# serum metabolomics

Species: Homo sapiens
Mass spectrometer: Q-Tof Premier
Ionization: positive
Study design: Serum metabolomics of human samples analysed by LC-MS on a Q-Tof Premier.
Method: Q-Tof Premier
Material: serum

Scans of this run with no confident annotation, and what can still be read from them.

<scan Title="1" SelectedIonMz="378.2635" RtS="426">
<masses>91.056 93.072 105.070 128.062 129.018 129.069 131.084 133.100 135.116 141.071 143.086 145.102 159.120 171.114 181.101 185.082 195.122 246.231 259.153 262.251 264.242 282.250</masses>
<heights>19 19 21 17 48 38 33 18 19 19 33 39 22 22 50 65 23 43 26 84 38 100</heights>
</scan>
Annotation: Ion formula C22H36NO4+; adduct and structure open.

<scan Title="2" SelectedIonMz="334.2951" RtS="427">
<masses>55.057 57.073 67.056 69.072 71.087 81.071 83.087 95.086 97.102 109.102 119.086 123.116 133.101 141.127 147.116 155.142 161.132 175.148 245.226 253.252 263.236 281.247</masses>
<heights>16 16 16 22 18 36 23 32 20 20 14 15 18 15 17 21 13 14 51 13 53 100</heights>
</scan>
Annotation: [M+NH4]+ of C18H36O4; probably 9,10-Dihydroxystearic acid, CCCCCCCCC(O)C(O)CCCCCCCC(=O)O or a near isomer. Estimated probability 0.78.
Possible structures for C18H36O4 [M+NH4]+ (probability): 0.34 9,10-Dihydroxystearic acid, CCCCCCCCC(O)C(O)CCCCCCCC(=O)O | 0.08 9,18-dihydroxyoctadecanoic acid, O=C(O)CCCCCCCC(O)CCCCCCCCCO | 0.04 8,10-dihydroxyoctadecanoic acid, CCCCCCCCC(O)CC(O)CCCCCCC(=O)O | 0.03 6,7-dihydroxyoctadecanoic acid, CCCCCCCCCCCC(O)C(O)CCCCC(=O)O | 0.03 10,18-dihydroxyoctadecanoic acid, O=C(O)CCCCCCCCC(O)CCCCCCCCO | 0.48 none of these
Peak formulas, by exact mass: 67.056 = C5H7+ | 69.072 = C5H9+ | 71.087 = C5H11+ | 81.071 = C6H9+ | 83.087 = C6H11+ | 95.086 = C7H11+ | 97.102 = C7H13+ | 109.102 = C8H13+ | 119.086 = C9H11+ | 123.116 = C9H15+ | 133.101 = C10H13+ | 141.127 = C9H17O+ | 161.132 = C12H17+ | 175.148 = C13H19+ | 245.226 = C18H29+ loss of H11NO4 | 253.252 = C17H33O+ loss of CH7NO3 | 263.236 = C18H31O+ loss of H9NO3 | 281.247 = C18H33O2+ loss of 2 H2O + NH3

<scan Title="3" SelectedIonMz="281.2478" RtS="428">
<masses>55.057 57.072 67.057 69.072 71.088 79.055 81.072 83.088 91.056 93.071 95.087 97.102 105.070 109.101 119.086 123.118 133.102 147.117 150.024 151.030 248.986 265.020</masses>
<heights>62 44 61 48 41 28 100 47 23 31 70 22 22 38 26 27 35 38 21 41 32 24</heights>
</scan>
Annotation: Low-mass fragments fit 123.118 C9H15+, 97.102 C7H13+, 95.087 C7H11+, 93.071 C7H9+, 79.055 C6H7+.

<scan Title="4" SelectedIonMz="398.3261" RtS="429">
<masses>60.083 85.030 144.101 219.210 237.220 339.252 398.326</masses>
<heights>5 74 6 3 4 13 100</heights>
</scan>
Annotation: Ion formula probably C23H44NO4+. Estimated probability 0.80.
Peak formulas, by exact mass: 85.030 = C4H5O2+ | 144.101 = C7H14NO2+ | 339.252 = C20H35O4+ loss of C3H9N | 398.326 = precursor

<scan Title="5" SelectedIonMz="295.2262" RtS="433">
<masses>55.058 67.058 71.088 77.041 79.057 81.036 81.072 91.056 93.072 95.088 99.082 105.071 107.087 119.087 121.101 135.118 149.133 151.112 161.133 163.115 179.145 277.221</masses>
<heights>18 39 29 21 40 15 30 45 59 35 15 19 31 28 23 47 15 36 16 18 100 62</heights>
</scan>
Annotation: Ion formula C18H31O3+; adduct and structure open. A better scan would help confirm this. Much of the strong signal is not assigned to this ion.

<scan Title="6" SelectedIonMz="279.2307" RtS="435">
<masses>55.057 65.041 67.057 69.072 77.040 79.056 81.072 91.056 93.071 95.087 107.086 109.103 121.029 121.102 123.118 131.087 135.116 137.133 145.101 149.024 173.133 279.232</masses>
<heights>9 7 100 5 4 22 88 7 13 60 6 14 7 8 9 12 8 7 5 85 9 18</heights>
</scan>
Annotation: Ion formula C18H31O2+; adduct and structure open. A better scan would help confirm this. Much of the strong signal is not assigned to this ion.

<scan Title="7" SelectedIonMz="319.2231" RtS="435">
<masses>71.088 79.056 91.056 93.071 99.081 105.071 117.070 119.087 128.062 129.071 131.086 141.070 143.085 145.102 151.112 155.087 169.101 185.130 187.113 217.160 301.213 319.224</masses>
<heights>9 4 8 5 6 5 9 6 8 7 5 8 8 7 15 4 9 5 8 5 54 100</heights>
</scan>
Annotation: Precursor loses H2O to 301.213. Low-mass fragments fit 145.102 C11H13+, 131.086 C10H11+, 129.071 C10H9+, 119.087 C9H11+, 105.071 C8H9+, 93.071 C7H9+. Tentative formulas, best first: C15H31N2O5+ 0.29.

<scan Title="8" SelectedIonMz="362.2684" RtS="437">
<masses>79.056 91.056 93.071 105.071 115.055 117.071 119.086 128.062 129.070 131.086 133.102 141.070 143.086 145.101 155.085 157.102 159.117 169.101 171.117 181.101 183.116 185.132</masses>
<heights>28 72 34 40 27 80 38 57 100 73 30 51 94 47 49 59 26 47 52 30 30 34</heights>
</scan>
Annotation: Ion formula probably C22H36NO3+. Estimated probability 0.82.
Peak formulas, by exact mass: 79.056 = C6H7+ | 91.056 = C7H7+ | 93.071 = C7H9+ | 105.071 = C8H9+ | 115.055 = C9H7+ | 117.071 = C9H9+ | 119.086 = C9H11+ | 129.070 = C10H9+ | 131.086 = C10H11+ | 133.102 = C10H13+ | 141.070 = C11H9+ | 143.086 = C11H11+ | 145.101 = C11H13+ | 155.085 = C12H11+ | 157.102 = C12H13+ | 159.117 = C12H15+ | 169.101 = C13H13+ | 171.117 = C13H15+ | 181.101 = C14H13+ | 183.116 = C14H15+ | 185.132 = C14H17+

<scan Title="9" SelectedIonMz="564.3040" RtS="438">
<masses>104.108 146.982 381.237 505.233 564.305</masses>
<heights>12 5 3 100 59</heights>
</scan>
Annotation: Tentatively the lipid LPC 20:5 (C28H48NO7P, [M+Na]+). Estimated probability 0.66.
Peak formulas, by exact mass: 104.108 = C5H14NO+ | 146.982 = C2H5NaO4P+ | 505.233 = C25H39NaO7P+ loss of C3H9N | 564.305 = precursor

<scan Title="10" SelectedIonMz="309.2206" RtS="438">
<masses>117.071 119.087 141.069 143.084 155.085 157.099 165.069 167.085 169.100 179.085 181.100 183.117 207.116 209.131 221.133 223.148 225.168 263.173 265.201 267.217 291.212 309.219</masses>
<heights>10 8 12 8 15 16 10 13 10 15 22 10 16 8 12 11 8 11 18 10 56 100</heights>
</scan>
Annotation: Precursor loses H2O to 291.212. Low-mass fragments fit 119.087 C9H11+, 117.071 C9H9+.

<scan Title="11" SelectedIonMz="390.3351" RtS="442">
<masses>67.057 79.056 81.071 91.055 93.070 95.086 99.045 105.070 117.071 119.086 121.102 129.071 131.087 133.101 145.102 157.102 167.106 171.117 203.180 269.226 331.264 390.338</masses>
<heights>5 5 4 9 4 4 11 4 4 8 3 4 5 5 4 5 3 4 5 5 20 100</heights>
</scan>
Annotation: Likely the lipid FA 20:4 ester of choline (C25H44NO2, [M]+). Estimated probability 0.71.
Peak formulas, by exact mass: 79.056 = C6H7+ | 81.071 = C6H9+ | 91.055 = C7H7+ | 93.070 = C7H9+ | 95.086 = C7H11+ | 99.045 = C5H7O2+ | 105.070 = C8H9+ | 117.071 = C9H9+ | 119.086 = C9H11+ | 121.102 = C9H13+ | 129.071 = C10H9+ | 131.087 = C10H11+ | 133.101 = C10H13+ | 145.102 = C11H13+ | 157.102 = C12H13+ | 171.117 = C13H15+ | 203.180 = C15H23+ | 331.264 = C22H35O2+ loss of C3H9N | 390.338 = precursor

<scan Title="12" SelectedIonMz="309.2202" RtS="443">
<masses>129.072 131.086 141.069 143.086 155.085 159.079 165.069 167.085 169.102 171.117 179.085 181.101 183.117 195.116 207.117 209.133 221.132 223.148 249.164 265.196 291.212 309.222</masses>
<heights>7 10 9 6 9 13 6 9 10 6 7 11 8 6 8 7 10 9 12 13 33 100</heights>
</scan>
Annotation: Ion formula probably C22H29O+. Estimated probability 0.77.
Possible structures for C22H28O [M+H]+ (probability): 0.07 CC1CC1c1ccc2c(c1)CCC1C2CCC2(C)C(=O)CCC12 | 0.05 CCC=Cc1ccc2c(c1)CCC1C2CCC2(C)C(=O)CCC12 | 0.88 none of these
Peak formulas, by exact mass: 129.072 = C10H9+ | 131.086 = C10H11+ | 141.069 = C11H9+ | 143.086 = C11H11+ | 155.085 = C12H11+ | 165.069 = C13H9+ | 167.085 = C13H11+ | 169.102 = C13H13+ | 171.117 = C13H15+ | 179.085 = C14H11+ | 181.101 = C14H13+ | 183.117 = C14H15+ | 195.116 = C15H15+ | 207.117 = C16H15+ | 209.133 = C16H17+ | 221.132 = C17H17+ loss of C5H12O | 223.148 = C17H19+ loss of C5H10O | 249.164 = C19H21+ loss of C3H8O | 265.196 = C20H25+ loss of C2H4O | 291.212 = C22H27+ loss of H2O | 309.222 = precursor

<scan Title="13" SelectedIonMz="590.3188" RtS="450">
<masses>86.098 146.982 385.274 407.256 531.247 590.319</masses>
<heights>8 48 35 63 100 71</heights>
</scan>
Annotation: Tentatively the lipid LPC 22:6 (C30H50NO7P, [M+Na]+). Estimated probability 0.64.
Peak formulas, by exact mass: 146.982 = C2H5NaO4P+ | 531.247 = C27H41NaO7P+ loss of C3H9N | 590.319 = precursor

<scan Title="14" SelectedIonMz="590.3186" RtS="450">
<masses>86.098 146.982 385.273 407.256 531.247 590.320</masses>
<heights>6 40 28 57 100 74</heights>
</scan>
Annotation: Tentatively the lipid LPC 22:6 (C30H50NO7P, [M+Na]+). Estimated probability 0.64.
Peak formulas, by exact mass: 86.098 = C5H12N+ | 146.982 = C2H5NaO4P+ | 531.247 = C27H41NaO7P+ loss of C3H9N | 590.320 = precursor

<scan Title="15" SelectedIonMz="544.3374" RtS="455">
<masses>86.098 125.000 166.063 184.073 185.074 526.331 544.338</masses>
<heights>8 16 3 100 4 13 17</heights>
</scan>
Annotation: Tentatively the lipid LPC 20:4 (C28H50NO7P, [M+H]+). Estimated probability 0.52.
Peak formulas, by exact mass: 86.098 = C5H12N+ | 125.000 = C2H6O4P+ | 184.073 = C5H15NO4P+ | 526.331 = C28H49NO6P+ loss of H2O | 544.338 = precursor
